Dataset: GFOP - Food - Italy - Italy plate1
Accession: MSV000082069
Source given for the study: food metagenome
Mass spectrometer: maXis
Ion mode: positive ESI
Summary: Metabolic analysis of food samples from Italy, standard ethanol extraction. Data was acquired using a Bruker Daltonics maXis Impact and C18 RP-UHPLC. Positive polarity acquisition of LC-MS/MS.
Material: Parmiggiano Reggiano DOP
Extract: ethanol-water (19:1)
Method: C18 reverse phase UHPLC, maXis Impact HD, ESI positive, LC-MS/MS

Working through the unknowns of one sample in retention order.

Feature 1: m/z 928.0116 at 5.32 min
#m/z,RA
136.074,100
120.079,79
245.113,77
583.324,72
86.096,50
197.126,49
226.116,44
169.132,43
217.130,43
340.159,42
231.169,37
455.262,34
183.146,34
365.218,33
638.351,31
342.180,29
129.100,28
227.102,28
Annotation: Small ions: 86.096 C5H12N+. Possible markers: 86.096 (leucine or isoleucine immonium).

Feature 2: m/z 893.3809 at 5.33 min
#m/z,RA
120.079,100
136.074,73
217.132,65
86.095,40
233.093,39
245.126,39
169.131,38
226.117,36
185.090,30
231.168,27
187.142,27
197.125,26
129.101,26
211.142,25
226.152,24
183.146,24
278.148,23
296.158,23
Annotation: Small ions: 86.095 C5H12N+. Possible markers: 86.095 (leucine or isoleucine immonium).

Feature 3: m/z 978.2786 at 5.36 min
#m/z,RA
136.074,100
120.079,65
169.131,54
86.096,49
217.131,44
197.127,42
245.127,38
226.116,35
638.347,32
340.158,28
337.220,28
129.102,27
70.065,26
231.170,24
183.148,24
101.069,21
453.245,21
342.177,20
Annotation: Small ions: 129.102 C6H13N2O+, 86.096 C5H12N+, 70.065 C4H8N+. Possible markers: 86.096 (leucine or isoleucine immonium), 70.065 (proline immonium).

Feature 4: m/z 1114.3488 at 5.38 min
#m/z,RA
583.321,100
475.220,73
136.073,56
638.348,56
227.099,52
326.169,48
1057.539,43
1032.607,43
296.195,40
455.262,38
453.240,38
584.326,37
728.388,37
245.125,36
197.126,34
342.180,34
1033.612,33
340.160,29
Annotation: Unknown.

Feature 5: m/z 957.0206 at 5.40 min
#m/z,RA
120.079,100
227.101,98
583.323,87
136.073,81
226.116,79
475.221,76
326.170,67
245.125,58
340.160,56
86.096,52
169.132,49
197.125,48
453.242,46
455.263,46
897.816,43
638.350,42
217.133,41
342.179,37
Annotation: Small ions: 86.096 C5H12N+. Possible markers: 86.096 (leucine or isoleucine immonium).

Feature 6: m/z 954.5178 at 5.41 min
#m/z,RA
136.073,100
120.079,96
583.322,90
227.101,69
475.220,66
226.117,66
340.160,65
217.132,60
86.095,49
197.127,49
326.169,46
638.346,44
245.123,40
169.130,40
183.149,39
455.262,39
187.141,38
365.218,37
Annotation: Small ions: 86.095 C5H12N+. Possible markers: 86.095 (leucine or isoleucine immonium).

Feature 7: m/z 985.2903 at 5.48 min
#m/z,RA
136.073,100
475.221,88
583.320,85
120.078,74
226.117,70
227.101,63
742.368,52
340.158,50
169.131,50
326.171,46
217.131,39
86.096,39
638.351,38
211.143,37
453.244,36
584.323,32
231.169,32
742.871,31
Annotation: Small ions: 86.096 C5H12N+. Possible markers: 86.096 (leucine or isoleucine immonium).

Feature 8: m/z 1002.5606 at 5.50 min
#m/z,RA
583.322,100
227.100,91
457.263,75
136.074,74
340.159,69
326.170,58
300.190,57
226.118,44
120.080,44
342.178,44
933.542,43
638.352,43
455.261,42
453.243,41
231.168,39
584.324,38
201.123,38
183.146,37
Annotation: Small ions: 120.080 C8H10N+. Possible markers: 120.080 (phenylalanine immonium).
